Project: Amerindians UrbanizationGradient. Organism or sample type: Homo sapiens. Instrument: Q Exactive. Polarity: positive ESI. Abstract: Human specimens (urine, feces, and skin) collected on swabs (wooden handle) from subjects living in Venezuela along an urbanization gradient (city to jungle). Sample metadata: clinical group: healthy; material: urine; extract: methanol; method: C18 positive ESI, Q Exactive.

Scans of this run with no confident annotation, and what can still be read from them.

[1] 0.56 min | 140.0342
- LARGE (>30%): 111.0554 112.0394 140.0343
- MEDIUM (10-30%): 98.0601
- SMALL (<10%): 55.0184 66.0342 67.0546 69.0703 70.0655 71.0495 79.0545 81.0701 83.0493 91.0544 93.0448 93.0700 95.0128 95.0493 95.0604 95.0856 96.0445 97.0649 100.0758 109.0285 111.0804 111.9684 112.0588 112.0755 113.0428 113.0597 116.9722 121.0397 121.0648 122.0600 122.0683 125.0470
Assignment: Ion C6H6NO3+, likely [M+H]+ of C6H5NO3; structure open.

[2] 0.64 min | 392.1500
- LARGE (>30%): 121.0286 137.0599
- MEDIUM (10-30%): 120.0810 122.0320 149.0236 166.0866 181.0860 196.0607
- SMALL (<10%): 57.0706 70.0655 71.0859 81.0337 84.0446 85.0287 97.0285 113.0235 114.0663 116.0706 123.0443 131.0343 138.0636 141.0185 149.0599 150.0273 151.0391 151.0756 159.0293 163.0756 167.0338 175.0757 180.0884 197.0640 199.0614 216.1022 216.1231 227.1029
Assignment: Low-mass fragments fit 120.0810 C8H10N+. Often a marker: 120.0810 (phenylalanine immonium); isomers are possible. Ranked ion formulas (unconfirmed): C15H26N3O7S+, score 0.08.

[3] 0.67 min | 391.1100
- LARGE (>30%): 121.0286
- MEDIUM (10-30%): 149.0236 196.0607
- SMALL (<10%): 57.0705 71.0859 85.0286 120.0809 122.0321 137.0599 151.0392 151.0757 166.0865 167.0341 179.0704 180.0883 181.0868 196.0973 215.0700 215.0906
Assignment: Ranked ion formulas (unconfirmed): C13H19N4O10+, score 0.51. Top candidate: [M+H]+ of C13H18N4O10. Under C13H19N4O10+: fragment formulas: 196.0607 C9H10NO4+, 149.0236 C8H5O3+, 137.0599 C8H9O2+, 121.0286 C7H5O2+.

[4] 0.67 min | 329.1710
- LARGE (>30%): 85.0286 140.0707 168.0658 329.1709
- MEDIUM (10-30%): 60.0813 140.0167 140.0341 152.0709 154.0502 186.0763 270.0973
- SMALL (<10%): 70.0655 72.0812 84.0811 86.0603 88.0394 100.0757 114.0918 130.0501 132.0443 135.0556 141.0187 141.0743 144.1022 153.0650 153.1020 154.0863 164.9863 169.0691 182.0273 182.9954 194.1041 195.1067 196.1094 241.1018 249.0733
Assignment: Ion C15H25N2O6+, likely [M+H]+ of C15H24N2O6; structure open.
Fragment ions: 60.0813 C3H10N+; 70.0655 C4H8N+; 85.0286 C4H5O2+; 130.0501 C5H8NO3+; 140.0341 C6H6NO3+; 140.0707 C7H10NO2+; 144.1022 C7H14NO2+; 152.0709 C8H10NO2+; 154.0502 C7H8NO3+; 154.0863 C8H12NO2+; 168.0658 C8H10NO3+; 186.0763 C8H12NO4+; 270.0973 C12H16NO6+ (loss of C3H9N); 329.1709 C15H25N2O6+ (precursor)

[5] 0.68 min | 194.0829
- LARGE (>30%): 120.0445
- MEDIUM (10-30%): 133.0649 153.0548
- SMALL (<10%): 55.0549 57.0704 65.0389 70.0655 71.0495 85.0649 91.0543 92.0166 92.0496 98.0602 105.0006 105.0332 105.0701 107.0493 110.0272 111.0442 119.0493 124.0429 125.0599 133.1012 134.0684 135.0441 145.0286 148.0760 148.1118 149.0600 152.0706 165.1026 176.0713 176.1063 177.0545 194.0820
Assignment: Low-mass fragments fit 153.0548 C8H9O3+, 125.0599 C7H9O2+.

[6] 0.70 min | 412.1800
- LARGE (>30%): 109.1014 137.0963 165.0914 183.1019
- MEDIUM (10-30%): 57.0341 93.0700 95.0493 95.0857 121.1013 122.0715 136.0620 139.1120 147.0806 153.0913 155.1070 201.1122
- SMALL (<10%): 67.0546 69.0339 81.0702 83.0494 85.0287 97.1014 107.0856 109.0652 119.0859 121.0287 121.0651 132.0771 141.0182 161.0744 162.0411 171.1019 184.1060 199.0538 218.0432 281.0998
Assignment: Low-mass fragments fit 171.1019 C9H15O3+, 155.1070 C9H15O2+, 139.1120 C9H15O+, 137.0963 C9H13O+, 136.0620 C5H6N5+, 122.0715 C6H8N3+, 121.1013 C9H13+, 121.0651 C8H9O+, 119.0859 C9H11+, 109.1014 C8H13+, 107.0856 C8H11+, 97.1014 C7H13+, 95.0857 C7H11+, 95.0493 C6H7O+, 93.0700 C7H9+, 85.0287 C4H5O2+, 83.0494 C5H7O+, 81.0702 C6H9+, 57.0341 C3H5O+.

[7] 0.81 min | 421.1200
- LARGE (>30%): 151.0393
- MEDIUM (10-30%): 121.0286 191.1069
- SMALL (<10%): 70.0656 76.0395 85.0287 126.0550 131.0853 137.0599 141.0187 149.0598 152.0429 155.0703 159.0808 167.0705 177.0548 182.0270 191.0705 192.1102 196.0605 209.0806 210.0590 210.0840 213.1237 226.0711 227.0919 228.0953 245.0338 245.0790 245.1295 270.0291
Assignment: Ranked ion formulas (unconfirmed): C14H21N4O11+, score 0.35.

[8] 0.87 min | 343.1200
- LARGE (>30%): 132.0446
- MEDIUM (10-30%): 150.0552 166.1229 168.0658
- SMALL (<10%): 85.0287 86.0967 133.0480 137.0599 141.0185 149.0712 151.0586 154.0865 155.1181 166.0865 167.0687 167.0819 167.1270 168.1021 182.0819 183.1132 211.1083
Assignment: Unassigned.

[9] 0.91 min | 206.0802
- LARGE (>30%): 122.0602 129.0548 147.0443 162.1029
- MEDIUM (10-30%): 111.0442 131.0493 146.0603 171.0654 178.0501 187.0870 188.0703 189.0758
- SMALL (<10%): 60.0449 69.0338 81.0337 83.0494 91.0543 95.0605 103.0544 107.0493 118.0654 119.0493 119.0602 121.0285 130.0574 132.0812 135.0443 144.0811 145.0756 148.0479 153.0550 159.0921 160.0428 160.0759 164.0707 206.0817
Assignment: Composition C11H12NO3+; not identified further. A better scan would help confirm this.
Fragment ions: 60.0449 C2H6NO+; 111.0442 C6H7O2+ (loss of C5H5NO); 122.0602 C7H8NO+ (loss of C4H4O2); 129.0548 C6H9O3+ (loss of C5H3N); 131.0493 C9H7O+ (loss of C2H5NO2); 135.0443 C8H7O2+ (loss of C3H5NO); 146.0603 C9H8NO+ (loss of C2H4O2); 147.0443 C9H7O2+ (loss of C2H5NO); 160.0759 C10H10NO+ (loss of CH2O2); 164.0707 C9H10NO2+ (loss of C2H2O); 178.0501 C9H8NO3+ (loss of C2H4); 188.0703 C11H10NO2+ (loss of H2O); 206.0817 C11H12NO3+ (precursor)

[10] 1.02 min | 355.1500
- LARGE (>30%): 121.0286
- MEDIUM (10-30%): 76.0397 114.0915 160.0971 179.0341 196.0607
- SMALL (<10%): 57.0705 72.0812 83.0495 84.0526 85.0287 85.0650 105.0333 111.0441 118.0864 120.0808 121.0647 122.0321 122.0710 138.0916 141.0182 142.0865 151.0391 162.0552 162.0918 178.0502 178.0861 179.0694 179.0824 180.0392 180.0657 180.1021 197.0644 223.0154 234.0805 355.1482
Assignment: Low-mass fragments fit 160.0971 C7H14NO3+, 142.0865 C7H12NO2+, 118.0864 C5H12NO2+, 114.0915 C6H12NO+, 76.0397 C2H6NO2+, 72.0812 C4H10N+, 57.0705 C4H9+. Ranked ion formulas (unconfirmed): C16H23N2O7+, score 0.46.

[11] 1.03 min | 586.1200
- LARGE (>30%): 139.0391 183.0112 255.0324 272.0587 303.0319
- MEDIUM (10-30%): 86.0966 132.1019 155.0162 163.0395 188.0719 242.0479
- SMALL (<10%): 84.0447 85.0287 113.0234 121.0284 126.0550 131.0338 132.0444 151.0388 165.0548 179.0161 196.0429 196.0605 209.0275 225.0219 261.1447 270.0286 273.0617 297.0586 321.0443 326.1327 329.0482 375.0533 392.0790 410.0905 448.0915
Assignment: Low-mass fragments fit 139.0391 C7H7O3+, 113.0234 C5H5O3+, 86.0966 C5H12N+, 85.0287 C4H5O2+.

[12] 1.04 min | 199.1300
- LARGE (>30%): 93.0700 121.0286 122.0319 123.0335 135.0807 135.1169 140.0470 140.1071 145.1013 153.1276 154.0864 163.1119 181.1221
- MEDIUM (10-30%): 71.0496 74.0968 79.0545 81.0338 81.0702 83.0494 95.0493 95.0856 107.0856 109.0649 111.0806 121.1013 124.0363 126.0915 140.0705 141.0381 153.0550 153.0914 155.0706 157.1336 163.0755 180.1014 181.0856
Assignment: Low-mass fragments fit 126.0915 C7H12NO+.

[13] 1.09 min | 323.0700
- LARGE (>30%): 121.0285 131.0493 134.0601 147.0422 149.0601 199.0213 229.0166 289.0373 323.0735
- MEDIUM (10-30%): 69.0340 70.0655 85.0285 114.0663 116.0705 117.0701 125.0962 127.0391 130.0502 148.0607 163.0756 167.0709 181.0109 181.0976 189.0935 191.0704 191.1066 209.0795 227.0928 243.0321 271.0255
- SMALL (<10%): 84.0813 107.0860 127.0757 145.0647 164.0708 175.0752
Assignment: Low-mass fragments fit 130.0502 C5H8NO3+, 127.0757 C7H11O2+, 127.0391 C6H7O3+, 117.0701 C9H9+, 116.0705 C5H10NO2+, 114.0663 C4H8N3O+, 107.0860 C8H11+, 85.0285 C4H5O2+, 84.0813 C5H10N+, 70.0655 C4H8N+, 69.0340 C4H5O+. Often a marker: 70.0655 (proline immonium); isomers are possible. Ranked ion formulas (unconfirmed): C14H15N2O5S+, score 0.39.

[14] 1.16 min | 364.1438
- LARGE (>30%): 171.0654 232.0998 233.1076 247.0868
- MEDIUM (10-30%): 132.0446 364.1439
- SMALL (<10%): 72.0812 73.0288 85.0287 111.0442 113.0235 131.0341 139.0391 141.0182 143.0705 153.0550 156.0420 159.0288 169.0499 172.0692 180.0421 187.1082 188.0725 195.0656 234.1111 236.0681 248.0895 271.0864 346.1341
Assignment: Low-mass fragments fit 139.0391 C7H7O3+, 111.0442 C6H7O2+. Ranked ion formulas (unconfirmed): C15H26NO7S+, score 0.38.

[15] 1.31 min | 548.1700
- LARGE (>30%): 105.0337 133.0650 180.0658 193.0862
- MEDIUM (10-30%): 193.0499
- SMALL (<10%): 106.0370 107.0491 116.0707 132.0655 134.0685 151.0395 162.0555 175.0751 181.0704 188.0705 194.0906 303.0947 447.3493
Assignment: Ranked ion formulas (unconfirmed): C25H30N3O9S+, score 0.13.
